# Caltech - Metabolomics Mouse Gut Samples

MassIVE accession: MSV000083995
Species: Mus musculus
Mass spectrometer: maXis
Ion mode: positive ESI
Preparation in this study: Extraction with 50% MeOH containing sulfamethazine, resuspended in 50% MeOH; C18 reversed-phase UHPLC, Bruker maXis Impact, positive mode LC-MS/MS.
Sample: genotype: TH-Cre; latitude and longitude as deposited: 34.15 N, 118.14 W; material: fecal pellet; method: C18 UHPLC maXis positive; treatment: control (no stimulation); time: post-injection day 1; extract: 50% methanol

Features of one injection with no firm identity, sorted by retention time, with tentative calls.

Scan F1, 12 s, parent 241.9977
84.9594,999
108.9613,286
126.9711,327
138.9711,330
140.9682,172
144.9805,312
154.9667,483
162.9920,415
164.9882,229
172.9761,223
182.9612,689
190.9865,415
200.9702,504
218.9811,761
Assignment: Likely inorganic or metal-containing ion. Estimated probability 0.80.

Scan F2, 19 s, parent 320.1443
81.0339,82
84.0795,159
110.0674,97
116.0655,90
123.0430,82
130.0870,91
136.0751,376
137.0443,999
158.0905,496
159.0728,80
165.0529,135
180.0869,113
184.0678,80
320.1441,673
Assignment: Neutral losses: C6H10O5 to 158.0905. Fragments with one fitting formula: 84.0795 C5H10N+, 81.0339 C5H5O+. Possible markers: 84.0795 (lysine or pipecolate immonium). Formula: undetermined. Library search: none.

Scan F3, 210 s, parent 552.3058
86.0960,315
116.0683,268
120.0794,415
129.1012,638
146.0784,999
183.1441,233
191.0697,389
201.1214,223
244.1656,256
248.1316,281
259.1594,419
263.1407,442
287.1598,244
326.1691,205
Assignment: Fragments with one fitting formula: 146.0784 C6H12NO3+, 116.0683 C5H10NO2+, 86.0960 C5H12N+. Possible markers: 86.0960 (leucine or isoleucine immonium). Formula: undetermined. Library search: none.

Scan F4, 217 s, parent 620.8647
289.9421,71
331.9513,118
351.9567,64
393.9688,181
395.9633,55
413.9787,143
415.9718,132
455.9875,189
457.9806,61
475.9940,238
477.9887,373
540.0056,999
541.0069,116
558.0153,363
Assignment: Likely inorganic or metal-containing ion. Estimated probability 0.80.
